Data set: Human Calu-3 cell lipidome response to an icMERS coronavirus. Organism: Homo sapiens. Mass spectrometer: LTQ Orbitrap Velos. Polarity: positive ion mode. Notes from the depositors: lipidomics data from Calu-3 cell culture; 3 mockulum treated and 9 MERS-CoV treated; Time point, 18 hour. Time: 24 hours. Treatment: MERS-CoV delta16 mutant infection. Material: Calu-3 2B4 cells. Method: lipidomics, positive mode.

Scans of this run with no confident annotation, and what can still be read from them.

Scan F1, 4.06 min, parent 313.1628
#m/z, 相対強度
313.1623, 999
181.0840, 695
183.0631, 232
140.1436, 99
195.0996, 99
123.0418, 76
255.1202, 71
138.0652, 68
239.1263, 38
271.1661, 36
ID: Ion C14H26NaO6+, likely [M+Na]+ of C14H26O6; structure open.
Peaks: 123.0418 C5H8NaO2+ loss of C9H18O4; 181.0840 C8H14NaO3+ loss of C6H12O3; 183.0631 C7H12NaO4+ loss of C7H14O2; 195.0996 C9H16NaO3+ loss of C5H10O3; 239.1263 C11H20NaO4+ loss of C3H6O2; 255.1202 C11H20NaO5+ loss of C3H6O; 313.1623 C14H26NaO6+ (precursor)

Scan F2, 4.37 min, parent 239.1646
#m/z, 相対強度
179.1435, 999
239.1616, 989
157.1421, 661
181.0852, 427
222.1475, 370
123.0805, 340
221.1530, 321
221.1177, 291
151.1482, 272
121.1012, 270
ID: Ion C14H23O3+, likely [M+H]+ of C14H22O3; structure open.
Peaks: 121.1012 C9H13+ loss of C5H10O3; 123.0805 C8H11O+ loss of C6H12O2; 151.1482 C11H19+ loss of C3H4O3; 179.1435 C12H19O+ loss of C2H4O2; 221.1530 C14H21O2+ loss of H2O

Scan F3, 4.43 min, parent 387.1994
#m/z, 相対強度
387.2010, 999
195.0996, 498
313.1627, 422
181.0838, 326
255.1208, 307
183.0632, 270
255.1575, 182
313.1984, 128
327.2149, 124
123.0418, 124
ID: Ion C17H32NaO8+, likely [M+Na]+ of C17H32O8; structure open.
Peaks: 123.0418 C5H8NaO2+; 181.0838 C8H14NaO3+; 183.0632 C7H12NaO4+; 195.0996 C9H16NaO3+ loss of C8H16O5; 255.1208 C11H20NaO5+ loss of C6H12O3; 255.1575 C12H24NaO4+ loss of C5H8O4; 313.1627 C14H26NaO6+ loss of C3H6O2; 313.1984 C15H30NaO5+ loss of C2H2O3; 387.2010 C17H32NaO8+ (precursor)

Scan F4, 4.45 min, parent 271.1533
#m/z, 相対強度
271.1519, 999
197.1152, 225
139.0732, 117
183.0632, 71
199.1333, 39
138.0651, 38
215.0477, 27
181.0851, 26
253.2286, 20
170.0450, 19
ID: Formula: undetermined. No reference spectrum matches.

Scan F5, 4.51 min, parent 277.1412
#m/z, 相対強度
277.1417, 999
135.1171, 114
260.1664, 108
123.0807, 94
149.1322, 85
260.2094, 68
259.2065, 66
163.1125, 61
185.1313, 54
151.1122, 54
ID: Tentative composition C14H22NaO4+. A better scan would help confirm this.
Peaks: 123.0807 C8H11O+ loss of C6H11NaO3; 135.1171 C10H15+ loss of C4H7NaO4; 149.1322 C11H17+ loss of C3H5NaO4; 151.1122 C10H15O+ loss of C4H7NaO3; 163.1125 C11H15O+ loss of C3H7NaO3; 277.1417 C14H22NaO4+ (precursor)

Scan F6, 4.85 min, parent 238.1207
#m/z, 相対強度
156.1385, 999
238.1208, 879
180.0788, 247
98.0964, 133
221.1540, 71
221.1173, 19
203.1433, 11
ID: Low-mass fragments fit 156.1385 C9H18NO+, 98.0964 C6H12N+. Formula candidates: C9H21NO4P+, score 0.17. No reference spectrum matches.

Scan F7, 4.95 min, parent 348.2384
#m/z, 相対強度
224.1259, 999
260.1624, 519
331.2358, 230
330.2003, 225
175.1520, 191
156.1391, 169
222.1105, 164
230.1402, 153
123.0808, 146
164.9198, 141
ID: Composition C17H34NO6+; not identified further. A better scan would help confirm this.
Peaks: 123.0808 C8H11O+; 156.1391 C9H18NO+ loss of C8H16O5

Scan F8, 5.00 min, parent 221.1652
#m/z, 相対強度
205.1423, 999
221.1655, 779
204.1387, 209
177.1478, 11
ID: Tentative composition C13H21N2O+. Much of the strong signal is not assigned to this ion.

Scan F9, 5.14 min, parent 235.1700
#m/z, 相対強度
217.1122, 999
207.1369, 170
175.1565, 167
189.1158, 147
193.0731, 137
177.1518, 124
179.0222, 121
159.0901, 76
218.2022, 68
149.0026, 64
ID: Tentative composition C15H23O2+. A better scan would help confirm this. Much of the strong signal is not assigned to this ion.

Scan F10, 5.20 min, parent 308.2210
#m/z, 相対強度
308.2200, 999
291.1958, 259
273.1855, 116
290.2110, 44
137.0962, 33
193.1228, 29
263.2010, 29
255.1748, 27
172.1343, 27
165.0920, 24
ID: Losses from the precursor: NH3 to 291.1958, H2O to 290.2110, CH3NO to 263.2010. Formula candidates: C18H30NO3+, score 0.89. If C18H30NO3+: peaks explained: 291.1958 C18H27O3+, 290.2110 C18H28NO2+, 273.1855 C18H25O2+, 263.2010 C17H27O2+, 255.1748 C18H23O+, 193.1228 C12H17O2+, 172.1343 C9H18NO2+, 165.0920 C10H13O2+, 137.0962 C9H13O+. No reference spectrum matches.

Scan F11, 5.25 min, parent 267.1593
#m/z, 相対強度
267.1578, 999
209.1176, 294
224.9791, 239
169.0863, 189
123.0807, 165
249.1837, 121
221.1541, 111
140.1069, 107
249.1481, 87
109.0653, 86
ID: Losses from the precursor: H2O to 249.1481, CH2O2 to 221.1541. Low-mass fragments fit 123.0807 C8H11O+, 109.0653 C7H9O+. Formula: undetermined. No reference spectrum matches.

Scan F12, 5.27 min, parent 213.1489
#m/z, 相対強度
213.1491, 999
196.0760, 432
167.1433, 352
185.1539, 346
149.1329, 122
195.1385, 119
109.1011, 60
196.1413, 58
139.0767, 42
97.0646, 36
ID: Composition C12H21O3+; not identified further.
Ranked candidates for C12H20O3 [M+H]+: 4-methyl-3-oxo-2-pentylcyclopentane-1-carboxylic acid, CCCCCC1C(=O)C(C)CC1C(=O)O (0.11); something else (0.89)
Peaks: 97.0646 C6H9O+ loss of C6H12O2; 109.1011 C8H13+ loss of C4H8O3; 149.1329 C11H17+ loss of CH2O2 + H2O; 167.1433 C11H19O+ loss of CH2O2; 185.1539 C11H21O2+ loss of CO; 195.1385 C12H19O2+ loss of H2O; 213.1491 C12H21O3+ (precursor)

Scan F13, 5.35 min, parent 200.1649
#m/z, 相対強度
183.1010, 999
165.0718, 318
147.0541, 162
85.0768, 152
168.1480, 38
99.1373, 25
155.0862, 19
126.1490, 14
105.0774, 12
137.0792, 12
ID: Tentative composition C11H22NO2+. Much of the strong signal is not assigned to this ion.

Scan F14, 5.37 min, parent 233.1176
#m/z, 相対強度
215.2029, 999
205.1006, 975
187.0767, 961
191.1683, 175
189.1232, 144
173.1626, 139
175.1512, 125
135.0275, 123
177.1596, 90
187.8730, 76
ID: Composition C14H17O3+; not identified further. A better scan would help confirm this. Much of the strong signal is not assigned to this ion.

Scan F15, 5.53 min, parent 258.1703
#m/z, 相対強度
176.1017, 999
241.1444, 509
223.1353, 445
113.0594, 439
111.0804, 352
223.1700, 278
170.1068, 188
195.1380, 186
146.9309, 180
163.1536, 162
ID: Tentative composition C13H24NO4+.

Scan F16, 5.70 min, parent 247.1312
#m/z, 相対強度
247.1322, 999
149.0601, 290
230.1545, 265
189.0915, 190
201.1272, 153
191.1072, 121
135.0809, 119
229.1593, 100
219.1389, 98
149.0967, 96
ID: Tentative composition C15H19O3+.
Peaks: 135.0809 C9H11O+ loss of C6H8O2; 149.0601 C9H9O2+ loss of C6H10O; 149.0967 C10H13O+ loss of C5H6O2; 189.0915 C12H13O2+ loss of C3H6O; 191.1072 C12H15O2+ loss of C3H4O; 201.1272 C14H17O+ loss of CH2O2; 219.1389 C14H19O2+ loss of CO; 247.1322 C15H19O3+ (precursor)

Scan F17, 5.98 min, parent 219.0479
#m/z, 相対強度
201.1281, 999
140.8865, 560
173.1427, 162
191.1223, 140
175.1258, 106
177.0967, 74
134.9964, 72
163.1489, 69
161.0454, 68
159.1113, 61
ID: Composition C12H11O2S+; not identified further. A better scan would help confirm this. Much of the strong signal is not assigned to this ion.

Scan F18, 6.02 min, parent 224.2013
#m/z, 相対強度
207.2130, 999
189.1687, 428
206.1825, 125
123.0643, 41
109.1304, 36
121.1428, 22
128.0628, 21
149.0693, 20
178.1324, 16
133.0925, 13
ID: Composition C14H26NO+; not identified further. A better scan would help confirm this. Much of the strong signal is not assigned to this ion.

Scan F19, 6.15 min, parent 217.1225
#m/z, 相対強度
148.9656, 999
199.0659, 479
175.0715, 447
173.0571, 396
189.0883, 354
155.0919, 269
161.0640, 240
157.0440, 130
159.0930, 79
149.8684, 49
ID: Composition C14H17O2+; not identified further. A better scan would help confirm this. Much of the strong signal is not assigned to this ion.

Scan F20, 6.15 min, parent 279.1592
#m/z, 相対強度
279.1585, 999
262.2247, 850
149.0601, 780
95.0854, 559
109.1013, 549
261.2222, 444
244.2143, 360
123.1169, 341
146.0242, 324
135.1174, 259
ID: Composition C16H23O4+; not identified further.
Peaks: 95.0854 C7H11+ loss of C9H12O4; 109.1013 C8H13+ loss of C8H10O4; 123.1169 C9H15+ loss of C7H8O4; 135.1174 C10H15+ loss of C6H8O4; 149.0601 C9H9O2+ loss of C7H14O2; 279.1585 C16H23O4+ (precursor)

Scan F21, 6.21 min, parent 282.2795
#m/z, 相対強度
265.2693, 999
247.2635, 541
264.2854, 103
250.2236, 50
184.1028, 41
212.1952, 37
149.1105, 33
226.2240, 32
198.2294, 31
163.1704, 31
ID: Tentative composition C18H36NO+. Much of the strong signal is not assigned to this ion.

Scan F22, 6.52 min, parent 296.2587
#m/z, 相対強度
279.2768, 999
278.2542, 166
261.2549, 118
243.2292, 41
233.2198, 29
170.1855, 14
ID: Tentative composition C18H34NO2+. Much of the strong signal is not assigned to this ion.

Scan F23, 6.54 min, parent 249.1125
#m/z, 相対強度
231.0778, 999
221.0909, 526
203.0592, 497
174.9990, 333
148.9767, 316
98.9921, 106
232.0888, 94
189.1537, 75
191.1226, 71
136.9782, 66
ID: Composition C14H17O4+; not identified further. A better scan would help confirm this. Much of the strong signal is not assigned to this ion.

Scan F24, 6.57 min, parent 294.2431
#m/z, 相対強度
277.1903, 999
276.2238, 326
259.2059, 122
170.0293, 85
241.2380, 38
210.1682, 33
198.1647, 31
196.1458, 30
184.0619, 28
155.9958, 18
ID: Tentative composition C18H32NO2+. A better scan would help confirm this. Much of the strong signal is not assigned to this ion.

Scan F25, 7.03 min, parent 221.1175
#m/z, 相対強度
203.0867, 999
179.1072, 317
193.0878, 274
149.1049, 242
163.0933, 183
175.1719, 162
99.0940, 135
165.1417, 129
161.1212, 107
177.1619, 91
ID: Composition C13H17O3+; not identified further. A better scan would help confirm this. Much of the strong signal is not assigned to this ion.

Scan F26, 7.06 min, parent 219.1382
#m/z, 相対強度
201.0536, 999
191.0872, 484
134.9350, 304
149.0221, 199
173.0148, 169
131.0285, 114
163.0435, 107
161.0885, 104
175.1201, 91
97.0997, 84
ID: Composition C14H19O2+; not identified further. A better scan would help confirm this. Much of the strong signal is not assigned to this ion.

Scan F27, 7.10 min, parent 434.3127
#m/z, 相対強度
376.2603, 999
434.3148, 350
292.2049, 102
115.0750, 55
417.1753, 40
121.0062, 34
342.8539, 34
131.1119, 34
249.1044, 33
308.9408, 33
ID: Ion C23H40N5O3+, likely [M+H]+ of C23H39N5O3; structure open. A better scan would help confirm this.
Peaks: 115.0750 C6H11O2+; 292.2049 C18H28O3+•; 376.2603 C21H34N3O3+ loss of C2H6N2; 434.3148 C23H40N5O3+ (precursor)

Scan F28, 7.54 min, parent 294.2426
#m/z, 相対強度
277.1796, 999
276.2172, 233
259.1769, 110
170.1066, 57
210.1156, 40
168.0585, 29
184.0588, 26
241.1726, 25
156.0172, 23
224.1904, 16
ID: Tentative composition C18H32NO2+. This ion alone may not settle the call. Much of the strong signal is not assigned to this ion.

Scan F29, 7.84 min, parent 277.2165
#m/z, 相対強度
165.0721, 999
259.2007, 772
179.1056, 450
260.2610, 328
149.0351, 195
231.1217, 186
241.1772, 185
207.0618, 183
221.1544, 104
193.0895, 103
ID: Composition C18H29O2+; not identified further. A better scan would help confirm this. Much of the strong signal is not assigned to this ion.

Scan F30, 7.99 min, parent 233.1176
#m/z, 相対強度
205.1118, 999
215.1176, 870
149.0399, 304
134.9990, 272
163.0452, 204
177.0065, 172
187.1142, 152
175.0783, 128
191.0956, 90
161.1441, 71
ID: Composition C14H17O3+; not identified further. A better scan would help confirm this. Much of the strong signal is not assigned to this ion.

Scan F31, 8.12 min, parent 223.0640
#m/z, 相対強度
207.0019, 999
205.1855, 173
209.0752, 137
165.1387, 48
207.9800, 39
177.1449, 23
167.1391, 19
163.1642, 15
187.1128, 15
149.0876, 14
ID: Reads as siloxane background ion. A better scan would help confirm this.

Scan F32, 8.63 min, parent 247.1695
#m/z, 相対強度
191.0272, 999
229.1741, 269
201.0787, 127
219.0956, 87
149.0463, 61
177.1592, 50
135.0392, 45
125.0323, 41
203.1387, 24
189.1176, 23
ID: Composition C16H23O2+; not identified further. A better scan would help confirm this. Much of the strong signal is not assigned to this ion.

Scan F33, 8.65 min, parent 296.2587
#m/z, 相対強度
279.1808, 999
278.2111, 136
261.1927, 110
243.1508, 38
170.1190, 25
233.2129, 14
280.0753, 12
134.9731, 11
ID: Composition C18H34NO2+; not identified further. A better scan would help confirm this. Much of the strong signal is not assigned to this ion.

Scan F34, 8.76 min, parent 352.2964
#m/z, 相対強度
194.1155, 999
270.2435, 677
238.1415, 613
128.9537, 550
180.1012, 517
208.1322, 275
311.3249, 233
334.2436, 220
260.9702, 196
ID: Tentative composition C20H38N3O2+. A better scan would help confirm this.
